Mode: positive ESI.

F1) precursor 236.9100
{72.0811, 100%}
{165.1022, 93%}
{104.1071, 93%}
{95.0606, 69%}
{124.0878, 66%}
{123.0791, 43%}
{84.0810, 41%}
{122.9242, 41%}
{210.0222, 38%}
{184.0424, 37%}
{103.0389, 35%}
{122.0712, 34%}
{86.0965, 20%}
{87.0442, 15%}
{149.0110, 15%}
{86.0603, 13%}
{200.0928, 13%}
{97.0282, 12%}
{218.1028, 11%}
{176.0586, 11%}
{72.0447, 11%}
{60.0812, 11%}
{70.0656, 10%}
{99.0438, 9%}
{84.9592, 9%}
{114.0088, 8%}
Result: No formula scored well. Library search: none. Retention 15 s.

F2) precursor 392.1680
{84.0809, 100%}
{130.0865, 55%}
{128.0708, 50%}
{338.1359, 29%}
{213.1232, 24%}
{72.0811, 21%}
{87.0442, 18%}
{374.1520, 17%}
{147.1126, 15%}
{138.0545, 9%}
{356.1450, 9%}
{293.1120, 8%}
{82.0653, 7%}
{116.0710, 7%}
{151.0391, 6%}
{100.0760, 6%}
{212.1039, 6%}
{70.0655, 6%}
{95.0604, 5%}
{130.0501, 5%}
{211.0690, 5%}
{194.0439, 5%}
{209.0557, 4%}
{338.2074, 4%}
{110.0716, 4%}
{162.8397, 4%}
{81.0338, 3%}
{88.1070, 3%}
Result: Losses from the precursor: 3 H2O to 338.1359. Small ions: 147.1126 C6H15N2O2+, 130.0865 C6H12NO2+, 128.0708 C6H10NO2+, 116.0710 C5H10NO2+, 100.0760 C5H10NO+, 95.0604 C5H7N2+, 87.0442 C4H7O2+, 84.0809 C5H10N+, 82.0653 C5H8N+, 72.0811 C4H10N+, 70.0655 C4H8N+. Commonly read as 84.0809 (lysine or pipecolate immonium), though other structures fit. No formula scored well. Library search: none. Retention 20 s.

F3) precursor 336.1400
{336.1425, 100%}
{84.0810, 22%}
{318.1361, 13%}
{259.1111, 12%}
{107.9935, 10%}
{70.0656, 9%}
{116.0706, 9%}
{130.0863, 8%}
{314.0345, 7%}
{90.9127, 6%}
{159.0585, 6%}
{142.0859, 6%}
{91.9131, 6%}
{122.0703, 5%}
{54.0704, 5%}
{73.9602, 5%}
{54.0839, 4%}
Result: Small ions: 130.0863 C6H12NO2+, 116.0706 C5H10NO2+, 84.0810 C5H10N+, 70.0656 C4H8N+. Commonly read as 84.0810 (lysine or pipecolate immonium), 70.0656 (proline immonium), though other structures fit. No formula scored well. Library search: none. Retention 38 s.

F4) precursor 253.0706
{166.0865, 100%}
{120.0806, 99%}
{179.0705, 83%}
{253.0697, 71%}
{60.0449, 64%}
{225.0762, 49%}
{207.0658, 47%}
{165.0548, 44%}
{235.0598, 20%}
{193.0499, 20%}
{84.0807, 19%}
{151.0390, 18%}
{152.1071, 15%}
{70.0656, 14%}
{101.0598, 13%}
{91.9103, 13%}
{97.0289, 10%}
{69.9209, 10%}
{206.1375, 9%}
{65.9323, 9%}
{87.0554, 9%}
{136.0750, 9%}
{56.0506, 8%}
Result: Losses from the precursor: H2O to 235.0598, CO to 225.0762, CH2O2 to 207.0658, C2H2O3 to 179.0705. Small ions: 101.0598 C5H9O2+, 97.0289 C5H5O2+, 87.0554 C3H7N2O+, 70.0656 C4H8N+, 60.0449 C2H6NO+. No formula scored well. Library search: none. Retention 47 s.

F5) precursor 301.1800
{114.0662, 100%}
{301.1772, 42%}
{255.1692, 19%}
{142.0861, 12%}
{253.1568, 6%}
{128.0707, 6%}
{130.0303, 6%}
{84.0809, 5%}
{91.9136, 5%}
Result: Small ions: 114.0662 C4H8N3O+, 84.0809 C5H10N+. No formula scored well. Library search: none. Retention 67 s.

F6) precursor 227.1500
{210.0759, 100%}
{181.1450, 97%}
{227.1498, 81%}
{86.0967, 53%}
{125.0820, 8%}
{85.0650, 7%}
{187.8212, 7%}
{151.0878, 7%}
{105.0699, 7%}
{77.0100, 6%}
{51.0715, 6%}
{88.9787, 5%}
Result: Likely formula C10H18N4O2 ([M+H]+, ion C10H19N4O2+). Class: Carboxylic acids and derivatives. Retention 82 s.
Chance of each structure for C10H18N4O2 [M+H]+: 0.32 CC(C)CC(NCc1cn(C)nn1)C(=O)O | 0.03 CC(C)CC(NCc1ncnn1C)C(=O)O | 0.65 not listed
Assigned peaks: m/z 227.1498 C10H19N4O2+ (precursor) | m/z 181.1450 C9H17N4+ (CH2O2 lost) | m/z 125.0820 C5H9N4+ | m/z 105.0699 C8H9+ | m/z 86.0967 C5H12N+ | m/z 85.0650 C5H9O+

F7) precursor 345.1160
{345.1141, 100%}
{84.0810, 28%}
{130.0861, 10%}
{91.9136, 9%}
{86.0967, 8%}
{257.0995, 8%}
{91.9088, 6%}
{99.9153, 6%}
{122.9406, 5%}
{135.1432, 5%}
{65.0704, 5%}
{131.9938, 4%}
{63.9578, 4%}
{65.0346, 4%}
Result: Small ions: 130.0861 C6H12NO2+, 86.0967 C5H12N+, 84.0810 C5H10N+. Commonly read as 86.0967 (leucine or isoleucine immonium), 84.0810 (lysine or pipecolate immonium), though other structures fit. No formula scored well. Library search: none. Retention 126 s.

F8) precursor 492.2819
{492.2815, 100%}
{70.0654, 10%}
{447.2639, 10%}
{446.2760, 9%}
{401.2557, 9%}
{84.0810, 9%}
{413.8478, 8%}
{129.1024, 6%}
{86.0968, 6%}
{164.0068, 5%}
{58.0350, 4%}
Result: Likely formula C24H37N5O6 ([M+H]+, ion C24H38N5O6+). Retention 135 s.
Chance of each structure for C24H37N5O6 [M+H]+: 0.35 O=COCN1CCCN2CCN(CC(=O)O)CCCN(CC1)CC(Cc1ccc([N+](=O)[O-])cc1)C2 | 0.65 not listed
Assigned peaks: m/z 492.2815 C24H38N5O6+ (precursor) | m/z 446.2760 C23H36N5O4+ (CH2O2 lost) | m/z 401.2557 C22H33N4O3+ (C2H5NO3 lost) | m/z 129.1024 C6H13N2O+ | m/z 86.0968 C5H12N+ | m/z 84.0810 C5H10N+ | m/z 70.0654 C4H8N+

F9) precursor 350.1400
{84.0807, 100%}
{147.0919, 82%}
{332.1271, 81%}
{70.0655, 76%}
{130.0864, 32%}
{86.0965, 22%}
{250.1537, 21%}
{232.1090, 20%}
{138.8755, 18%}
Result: Small ions: 147.0919 C9H11N2+, 130.0864 C6H12NO2+, 86.0965 C5H12N+, 84.0807 C5H10N+, 70.0655 C4H8N+. Commonly read as 86.0965 (leucine or isoleucine immonium), 84.0807 (lysine or pipecolate immonium), 70.0655 (proline immonium), though other structures fit. No formula scored well. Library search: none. Retention 136 s.

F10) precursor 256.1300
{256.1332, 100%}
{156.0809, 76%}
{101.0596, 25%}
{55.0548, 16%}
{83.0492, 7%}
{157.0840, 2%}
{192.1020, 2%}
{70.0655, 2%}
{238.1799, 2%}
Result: Small ions: 101.0596 C5H9O2+, 83.0492 C5H7O+, 55.0548 C4H7+. No formula scored well. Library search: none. Retention 146 s.

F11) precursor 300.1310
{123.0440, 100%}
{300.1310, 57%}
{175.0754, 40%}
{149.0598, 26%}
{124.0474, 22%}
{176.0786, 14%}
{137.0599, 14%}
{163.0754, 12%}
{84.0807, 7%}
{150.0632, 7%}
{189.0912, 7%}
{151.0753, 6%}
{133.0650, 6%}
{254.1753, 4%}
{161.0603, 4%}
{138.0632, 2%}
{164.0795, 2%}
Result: Ion formula probably C18H19O4+. The selected precursor is its M+1 isotope peak. Retention 152 s.

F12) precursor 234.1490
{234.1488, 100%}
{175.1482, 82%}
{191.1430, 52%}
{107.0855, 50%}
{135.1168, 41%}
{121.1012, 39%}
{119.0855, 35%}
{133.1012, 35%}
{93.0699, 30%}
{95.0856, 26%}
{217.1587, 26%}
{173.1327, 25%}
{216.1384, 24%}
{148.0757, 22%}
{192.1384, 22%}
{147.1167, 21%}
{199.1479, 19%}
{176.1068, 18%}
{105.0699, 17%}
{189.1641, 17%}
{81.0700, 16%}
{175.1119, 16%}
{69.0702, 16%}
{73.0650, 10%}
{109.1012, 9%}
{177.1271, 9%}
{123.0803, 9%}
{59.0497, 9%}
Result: Ion formula probably C14H20NO2+. Retention 155 s.
Assigned peaks: m/z 234.1488 C14H20NO2+ (precursor) | m/z 216.1384 C14H18NO+ (H2O lost) | m/z 192.1384 C12H18NO+ (C2H2O lost) | m/z 191.1430 C13H19O+ (HNCO lost) | m/z 177.1271 C12H17O+ (C2H3NO lost) | m/z 176.1068 C11H14NO+ (C3H6O lost) | m/z 175.1482 C13H19+ (CHNO2 lost) | m/z 175.1119 C12H15O+ (C2H5NO lost) | m/z 173.1327 C13H17+ (CH3NO2 lost) | m/z 148.0757 C9H10NO+ (C5H10O lost) | m/z 147.1167 C11H15+ (C3H5NO2 lost) | m/z 135.1168 C10H15+ (C4H5NO2 lost) | m/z 133.1012 C10H13+ | m/z 123.0803 C8H11O+ | m/z 121.1012 C9H13+ | m/z 119.0855 C9H11+ | m/z 109.1012 C8H13+ | m/z 107.0855 C8H11+ | m/z 105.0699 C8H9+ | m/z 95.0856 C7H11+ | m/z 93.0699 C7H9+ | m/z 81.0700 C6H9+ | m/z 73.0650 C4H9O+ | m/z 69.0702 C5H9+ | m/z 59.0497 C3H7O+

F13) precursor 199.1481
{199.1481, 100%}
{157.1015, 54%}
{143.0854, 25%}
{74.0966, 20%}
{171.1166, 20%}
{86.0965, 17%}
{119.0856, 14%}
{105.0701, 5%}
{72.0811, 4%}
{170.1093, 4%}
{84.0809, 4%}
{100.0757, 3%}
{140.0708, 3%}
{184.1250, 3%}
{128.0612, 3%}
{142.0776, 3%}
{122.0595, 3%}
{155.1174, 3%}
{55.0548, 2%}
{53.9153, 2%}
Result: Losses from the precursor: C2H4 to 171.1166, C3H6 to 157.1015, C4H8 to 143.0854. Small ions: 171.1166 C13H15+, 157.1015 C12H13+, 143.0854 C11H11+, 119.0856 C9H11+, 105.0701 C8H9+. No formula scored well. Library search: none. Retention 157 s.

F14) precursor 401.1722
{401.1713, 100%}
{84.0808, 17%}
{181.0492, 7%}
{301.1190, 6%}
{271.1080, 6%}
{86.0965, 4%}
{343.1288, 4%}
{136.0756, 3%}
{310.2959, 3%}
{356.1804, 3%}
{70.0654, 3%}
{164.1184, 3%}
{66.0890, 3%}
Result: Small ions: 164.1184 C9H14N3+, 136.0756 C8H10NO+, 86.0965 C5H12N+, 84.0808 C5H10N+, 70.0654 C4H8N+. Commonly read as 136.0756 (tyrosine immonium), 86.0965 (leucine or isoleucine immonium), 84.0808 (lysine or pipecolate immonium), though other structures fit. No formula scored well. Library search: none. Retention 170 s.

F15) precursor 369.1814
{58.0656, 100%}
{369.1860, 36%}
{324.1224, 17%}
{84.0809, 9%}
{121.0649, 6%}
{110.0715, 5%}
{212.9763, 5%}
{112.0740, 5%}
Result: Small ions: 121.0649 C8H9O+, 84.0809 C5H10N+, 58.0656 C3H8N+. No formula scored well. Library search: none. Retention 171 s.

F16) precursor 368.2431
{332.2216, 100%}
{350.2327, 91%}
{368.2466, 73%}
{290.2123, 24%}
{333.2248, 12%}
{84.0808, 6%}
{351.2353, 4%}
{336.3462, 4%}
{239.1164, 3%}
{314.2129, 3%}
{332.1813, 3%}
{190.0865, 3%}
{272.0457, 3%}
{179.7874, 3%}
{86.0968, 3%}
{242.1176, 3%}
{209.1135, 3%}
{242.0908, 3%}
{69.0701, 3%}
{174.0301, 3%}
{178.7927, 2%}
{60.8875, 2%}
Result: Losses from the precursor: H2O to 350.2327, 2 H2O to 332.2216. Candidate ion formulas, none certain: C20H34NO5+ (score 0.96, explains 60%). The first would be C20H33NO5 as [M+H]+. Assuming C20H34NO5+: fragments: 350.2327 C20H32NO4+, 332.2216 C20H30NO3+, 290.2123 C18H28NO2+, 84.0808 C5H10N+. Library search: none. Retention 187 s.

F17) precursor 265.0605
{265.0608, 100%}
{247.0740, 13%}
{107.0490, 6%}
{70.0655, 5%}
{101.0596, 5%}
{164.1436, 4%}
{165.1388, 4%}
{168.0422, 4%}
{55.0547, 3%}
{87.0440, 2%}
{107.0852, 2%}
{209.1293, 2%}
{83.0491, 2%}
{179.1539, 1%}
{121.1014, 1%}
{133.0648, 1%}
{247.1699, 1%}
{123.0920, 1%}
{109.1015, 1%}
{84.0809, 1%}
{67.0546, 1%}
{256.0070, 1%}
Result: Small ions: 123.0920 C7H11N2+, 107.0852 C8H11+, 107.0490 C7H7O+, 101.0596 C5H9O2+, 87.0440 C4H7O2+, 84.0809 C5H10N+, 83.0491 C5H7O+, 70.0655 C4H8N+, 67.0546 C5H7+, 55.0547 C4H7+. Commonly read as 70.0655 (proline immonium), though other structures fit. No formula scored well. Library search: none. Retention 190 s.

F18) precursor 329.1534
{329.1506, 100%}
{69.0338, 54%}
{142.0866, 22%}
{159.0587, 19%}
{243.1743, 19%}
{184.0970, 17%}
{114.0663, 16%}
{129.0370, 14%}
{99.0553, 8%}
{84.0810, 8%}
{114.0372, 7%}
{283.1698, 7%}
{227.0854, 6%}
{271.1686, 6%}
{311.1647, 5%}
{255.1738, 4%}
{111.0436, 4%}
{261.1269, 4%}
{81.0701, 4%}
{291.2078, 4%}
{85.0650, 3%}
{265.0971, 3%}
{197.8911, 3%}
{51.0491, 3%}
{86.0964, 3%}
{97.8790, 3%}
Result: Small ions: 142.0866 C7H12NO2+, 114.0663 C4H8N3O+, 99.0553 C4H7N2O+, 86.0964 C5H12N+, 85.0650 C5H9O+, 84.0810 C5H10N+, 81.0701 C6H9+, 69.0338 C4H5O+. No formula scored well. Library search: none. Retention 192 s.

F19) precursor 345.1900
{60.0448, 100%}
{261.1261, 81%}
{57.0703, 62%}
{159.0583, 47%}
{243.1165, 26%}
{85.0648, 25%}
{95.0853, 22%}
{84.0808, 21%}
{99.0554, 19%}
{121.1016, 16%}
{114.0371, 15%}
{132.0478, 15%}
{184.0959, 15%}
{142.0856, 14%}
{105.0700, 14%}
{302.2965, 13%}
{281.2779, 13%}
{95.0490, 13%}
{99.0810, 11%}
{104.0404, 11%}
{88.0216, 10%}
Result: Small ions: 121.1016 C9H13+, 105.0700 C8H9+, 99.0810 C6H11O+, 99.0554 C4H7N2O+, 95.0853 C7H11+, 95.0490 C6H7O+, 85.0648 C5H9O+, 84.0808 C5H10N+, 60.0448 C2H6NO+, 57.0703 C4H9+. Commonly read as 84.0808 (lysine or pipecolate immonium), though other structures fit. No formula scored well. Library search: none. Retention 226 s.

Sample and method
Organism or sample type: Mus musculus
Mass spectrometer: Q Exactive
Social defeat: SHC
Method: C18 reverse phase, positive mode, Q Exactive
Material: feces
Time: day 48
Setting: normal light:dark cycle
Treatment: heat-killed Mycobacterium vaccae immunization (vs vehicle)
Strain: C57BL/6N
Latitude and longitude as deposited: 40.10 N, 107.25 W
Study: ONR Primary - Stool
Repository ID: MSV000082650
